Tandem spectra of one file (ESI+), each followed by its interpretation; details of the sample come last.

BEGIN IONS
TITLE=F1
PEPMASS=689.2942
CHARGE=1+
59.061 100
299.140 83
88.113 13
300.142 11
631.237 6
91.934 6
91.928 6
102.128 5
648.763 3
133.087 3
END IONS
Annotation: Fragments with one fitting formula: 88.113 C5H14N+, 59.061 C2H7N2+. Formula: undetermined. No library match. RT = 1.9 min

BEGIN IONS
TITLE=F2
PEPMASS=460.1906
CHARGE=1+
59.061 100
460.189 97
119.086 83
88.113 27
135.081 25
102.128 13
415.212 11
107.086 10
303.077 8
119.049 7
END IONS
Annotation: Fragments with one fitting formula: 107.086 C8H11+, 102.128 C6H16N+, 88.113 C5H14N+, 59.061 C2H7N2+. Formula: undetermined. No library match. RT = 2.0 min

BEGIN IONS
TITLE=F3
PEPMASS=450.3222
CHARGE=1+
414.301 100 C26H40NO3+
59.061 68
88.113 35 C5H14N+
76.040 26 C2H6NO2+
74.097 25 C4H12N+
415.304 23
339.269 19 C24H35O+
331.131 17
432.312 17 C26H42NO4+
175.016 15
END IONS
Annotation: Likely Glycoursodeoxycholic acid, CC(CCC(=O)NCC(=O)O)C1CCC2C3C(O)CC4CC(O)CCC4(C)C3CCC12C or a close isomer (C26H43NO5, [M+H]+). Class: Steroids and steroid derivatives. RT = 2.1 min.
Possible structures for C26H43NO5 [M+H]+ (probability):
glycodeoxycholic acid, CC(CCC(=O)NCC(=O)O)C1CCC2C3CCC4CC(O)CCC4(C)C3CC(O)C12C, p=0.07
Glycoursodeoxycholic acid, CC(CCC(=O)NCC(=O)O)C1CCC2C3C(O)CC4CC(O)CCC4(C)C3CCC12C, p=0.04
none of these, p=0.89

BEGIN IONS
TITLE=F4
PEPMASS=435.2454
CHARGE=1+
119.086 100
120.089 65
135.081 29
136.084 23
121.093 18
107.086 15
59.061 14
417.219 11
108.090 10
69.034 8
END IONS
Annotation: Fragments with one fitting formula: 107.086 C8H11+, 59.061 C2H7N2+. Formula: undetermined. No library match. RT = 2.1 min

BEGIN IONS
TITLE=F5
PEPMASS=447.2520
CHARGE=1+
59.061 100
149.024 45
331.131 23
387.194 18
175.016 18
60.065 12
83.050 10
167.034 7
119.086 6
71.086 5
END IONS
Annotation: Fragments with one fitting formula: 59.061 C2H7N2+. Formula candidates: C21H39N2O6S+ 0.15. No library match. RT = 2.3 min

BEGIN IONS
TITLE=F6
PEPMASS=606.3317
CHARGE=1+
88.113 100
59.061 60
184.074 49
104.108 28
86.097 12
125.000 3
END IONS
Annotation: Fragments with one fitting formula: 104.108 C5H14NO+, 88.113 C5H14N+, 86.097 C5H12N+, 59.061 C2H7N2+. Formula: undetermined. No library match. RT = 2.3 min

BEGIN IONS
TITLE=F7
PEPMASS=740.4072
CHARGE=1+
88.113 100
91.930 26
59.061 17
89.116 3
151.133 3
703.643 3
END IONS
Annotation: Fragments with one fitting formula: 88.113 C5H14N+, 59.061 C2H7N2+. Formula: undetermined. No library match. RT = 2.8 min

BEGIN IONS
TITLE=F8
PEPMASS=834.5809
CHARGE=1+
227.201 100 C14H27O2+
89.060 21 C4H9O2+
228.205 11
834.583 10 C40H84NO16+ precursor
133.086 10 C6H13O3+
91.929 6
91.934 5
793.351 3
809.021 3
59.061 3
END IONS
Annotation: Likely CCCCCCCCCCCC(=O)OCCOCCOCCOCCOCCOCCOCCOCCOCCOCCOCCOCCOCCOCCO or a close isomer (C40H80O16, [M+NH4]+). RT = 2.9 min.
Possible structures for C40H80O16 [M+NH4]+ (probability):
CCCCCCCCCCCC(=O)OCCOCCOCCOCCOCCOCCOCCOCCOCCOCCOCCOCCOCCOCCO, p=0.73
none of these, p=0.27

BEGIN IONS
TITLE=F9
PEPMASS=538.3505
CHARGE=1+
184.074 100 C5H15NO4P+
86.097 19 C5H12N+
59.061 12
125.000 10 C2H6O4P+
102.092 7 C5H12NO+
104.107 5 C5H14NO+
60.082 2
185.078 2
END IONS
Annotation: Ion C26H53NO8P+, likely [M+H]+ of C26H52NO8P; structure open. Class: Glycerophospholipids. RT = 3.3 min

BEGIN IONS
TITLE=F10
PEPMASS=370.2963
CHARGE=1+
227.128 100 C12H19O4+
121.065 60 C8H9O+
71.086 44 C5H11+
165.091 33 C10H13O2+
89.060 25
85.102 23 C6H13+
57.071 15 C4H9+
133.086 12
93.071 10 C7H9+
228.131 10
END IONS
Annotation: Ion C21H40NO4+, likely [M+NH4]+ of C21H36O4; structure open. This scan alone may not settle the call. RT = 3.8 min.
Possible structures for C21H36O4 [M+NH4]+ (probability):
CCCCCCC(C)(C)c1ccc(OCCOCCOCCO)cc1, p=0.25
COCCOCCOCCOc1ccc(C(C)(C)CC(C)(C)C)cc1, p=0.03
none of these, p=0.72

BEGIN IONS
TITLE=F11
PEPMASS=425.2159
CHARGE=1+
88.113 100 C5H14N+
425.216 14
59.061 11 C2H7N2+
89.116 7
365.195 4
85.029 3
END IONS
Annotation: [2M+Na]+ of C13H15NO; best candidate, uncertain: 6-ethoxy-2,4-dimethylquinoline, CCOc1ccc2nc(C)cc(C)c2c1. Another ion of the same compound would help confirm this. RT = 3.8 min

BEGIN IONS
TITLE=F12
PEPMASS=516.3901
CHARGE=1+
89.060 100
499.364 82 C28H51O7+
359.207 65 C18H31O7+
133.086 56
121.065 55 C8H9O+
71.086 48 C5H11+
85.102 41 C6H13+
165.091 36 C10H13O2+
57.071 30 C4H9+
500.369 26
END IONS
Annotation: Tentatively CCCCCCCCCCc1ccc(OCCOCCOCCOCCOCCOCCO)cc1 or a related isomer (C28H50O7, [M+NH4]+). Class: Benzene and substituted derivatives. RT = 3.8 min.
Possible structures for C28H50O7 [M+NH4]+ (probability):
CCCCCCCCCCc1ccc(OCCOCCOCCOCCOCCOCCO)cc1, p=0.19
CCCCCCCC(C)(C)c1ccc(OCCOCCOCCOCCOCCOCCO)cc1 (in silico), p=0.03
none of these, p=0.78

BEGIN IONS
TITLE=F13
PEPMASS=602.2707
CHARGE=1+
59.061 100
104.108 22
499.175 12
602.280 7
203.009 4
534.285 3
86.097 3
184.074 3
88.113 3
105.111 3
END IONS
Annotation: Fragments with one fitting formula: 104.108 C5H14NO+, 59.061 C2H7N2+. Formula: undetermined. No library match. RT = 3.9 min

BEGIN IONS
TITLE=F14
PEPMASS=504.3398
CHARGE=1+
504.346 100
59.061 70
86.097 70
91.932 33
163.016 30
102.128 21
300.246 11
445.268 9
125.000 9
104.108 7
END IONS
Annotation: Ion formula probably C24H52NNaO6P+. This scan alone may not settle the call. RT = 4.4 min

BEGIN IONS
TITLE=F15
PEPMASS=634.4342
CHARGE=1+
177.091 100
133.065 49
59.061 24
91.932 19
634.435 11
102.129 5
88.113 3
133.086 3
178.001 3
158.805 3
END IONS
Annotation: Fragments with one fitting formula: 102.129 C6H16N+, 59.061 C2H7N2+. Formula: undetermined. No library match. RT = 5.2 min

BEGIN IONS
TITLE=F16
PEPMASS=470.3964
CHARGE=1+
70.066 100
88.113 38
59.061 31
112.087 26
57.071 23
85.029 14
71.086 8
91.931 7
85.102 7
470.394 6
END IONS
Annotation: Fragments with one fitting formula: 88.113 C5H14N+, 85.102 C6H13+, 85.029 C4H5O2+, 71.086 C5H11+, 70.066 C4H8N+, 59.061 C2H7N2+, 57.071 C4H9+. Formula candidates: C26H52N3O4+ 0.19. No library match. RT = 5.9 min

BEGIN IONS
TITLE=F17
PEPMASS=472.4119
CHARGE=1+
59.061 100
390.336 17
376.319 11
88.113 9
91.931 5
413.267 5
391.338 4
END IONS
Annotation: Fragments with one fitting formula: 88.113 C5H14N+, 59.061 C2H7N2+. Formula candidates: C26H54N3O4+ 0.12. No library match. RT = 6.5 min

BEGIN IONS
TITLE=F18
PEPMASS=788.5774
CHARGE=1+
184.074 100 C5H15NO4P+
59.061 22
86.097 21 C5H12N+
125.000 5 C2H6O4P+
788.581 3 C43H83NO9P+ precursor
73.029 3
60.082 3
91.933 3
91.928 3
520.239 3
END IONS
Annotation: Ion formula probably C43H83NO9P+. RT = 10.2 min

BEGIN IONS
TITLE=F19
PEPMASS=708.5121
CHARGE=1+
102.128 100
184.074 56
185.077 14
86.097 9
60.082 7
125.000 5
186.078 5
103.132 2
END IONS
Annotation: Fragments with one fitting formula: 102.128 C6H16N+, 86.097 C5H12N+, 60.082 C3H10N+. Formula: undetermined. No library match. RT = 12.4 min

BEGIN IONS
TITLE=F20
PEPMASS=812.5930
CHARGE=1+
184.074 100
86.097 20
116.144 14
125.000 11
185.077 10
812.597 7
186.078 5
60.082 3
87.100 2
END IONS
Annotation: Fragments with one fitting formula: 116.144 C7H18N+, 86.097 C5H12N+. Formula: undetermined. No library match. RT = 12.5 min

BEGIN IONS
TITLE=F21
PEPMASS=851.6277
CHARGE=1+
184.074 100 C5H15NO4P+
86.097 17 C5H12N+
125.000 11
146.982 5
91.930 3
60.082 3
792.592 3
185.078 3
793.603 3
END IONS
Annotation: Ion formula probably C48H88N2O8P+. Another ion of the same compound would help confirm this. RT = 12.6 min

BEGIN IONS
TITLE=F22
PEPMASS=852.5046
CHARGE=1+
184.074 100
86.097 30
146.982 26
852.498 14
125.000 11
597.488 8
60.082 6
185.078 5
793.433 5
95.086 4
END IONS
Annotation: Fragments with one fitting formula: 86.097 C5H12N+, 60.082 C3H10N+. Formula: undetermined. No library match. RT = 12.6 min

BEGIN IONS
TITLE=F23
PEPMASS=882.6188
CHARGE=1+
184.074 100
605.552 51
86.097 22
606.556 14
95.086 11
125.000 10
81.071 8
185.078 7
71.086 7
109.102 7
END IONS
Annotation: Fragments with one fitting formula: 109.102 C8H13+, 95.086 C7H11+, 86.097 C5H12N+, 81.071 C6H9+, 71.086 C5H11+. Formula: undetermined. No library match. RT = 12.7 min

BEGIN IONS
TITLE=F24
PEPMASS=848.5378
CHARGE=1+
184.074 100
146.982 85 C2H5NaO4P+
86.097 66 C5H12N+
780.553 60
597.485 26
781.563 20
91.929 17
59.061 14
125.000 13
575.500 12
END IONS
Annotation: Ion formula probably C45H80NNaO10P+. Another ion of the same compound would help confirm this. RT = 12.8 min

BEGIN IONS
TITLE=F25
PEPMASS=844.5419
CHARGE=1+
184.074 100
86.097 23 C5H12N+
786.603 11
125.000 8
844.535 6
185.078 4
60.082 4
104.108 3
198.968 2
787.601 2
END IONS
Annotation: Ion formula probably C46H80NNaO9P+. Another ion of the same compound would help confirm this. RT = 12.9 min

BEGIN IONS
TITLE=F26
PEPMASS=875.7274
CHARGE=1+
184.074 100 C5H15NO4P+
86.097 19 C5H12N+
760.587 17 C42H83NO8P+
91.933 9
125.000 9
91.927 3
146.982 3
END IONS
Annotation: Ion C49H100N2O8P+, likely [M+NH4]+ of C49H96NO8P; structure open. RT = 13.0 min

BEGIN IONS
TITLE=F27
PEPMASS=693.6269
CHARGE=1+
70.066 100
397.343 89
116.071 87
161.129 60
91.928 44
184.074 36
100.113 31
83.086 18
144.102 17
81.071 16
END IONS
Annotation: Fragments with one fitting formula: 116.071 C5H10NO2+, 100.113 C6H14N+, 83.086 C6H11+, 81.071 C6H9+, 70.066 C4H8N+. Formula: undetermined. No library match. RT = 13.0 min

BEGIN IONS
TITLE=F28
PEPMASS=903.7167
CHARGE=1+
184.074 100 C5H15NO4P+
86.097 19 C5H12N+
786.606 12 C44H85NO8P+
125.000 11
885.607 7
146.982 4
185.078 3
END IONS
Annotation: Ion formula probably C50H100N2O9P+. RT = 13.2 min

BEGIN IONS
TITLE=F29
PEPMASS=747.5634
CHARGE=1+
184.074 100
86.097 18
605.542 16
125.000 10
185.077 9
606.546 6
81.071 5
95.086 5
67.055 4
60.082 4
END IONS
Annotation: Fragments with one fitting formula: 86.097 C5H12N+. Formula candidates: C40H80N2O8P+ 0.10. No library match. RT = 13.2 min

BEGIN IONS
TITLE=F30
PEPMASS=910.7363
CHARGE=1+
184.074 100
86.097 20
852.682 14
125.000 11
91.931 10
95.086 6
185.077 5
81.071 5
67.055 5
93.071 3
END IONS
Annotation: Fragments with one fitting formula: 95.086 C7H11+, 86.097 C5H12N+. Formula: undetermined. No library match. RT = 14.1 min

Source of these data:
Source: Homo sapiens
Instrument: Q-Exactive
Preparation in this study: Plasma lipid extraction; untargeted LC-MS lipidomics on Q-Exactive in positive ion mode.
Clinical group: early-stage lung cancer
Material: plasma
Method: positive mode LC-MS, Q-Exactive
Project: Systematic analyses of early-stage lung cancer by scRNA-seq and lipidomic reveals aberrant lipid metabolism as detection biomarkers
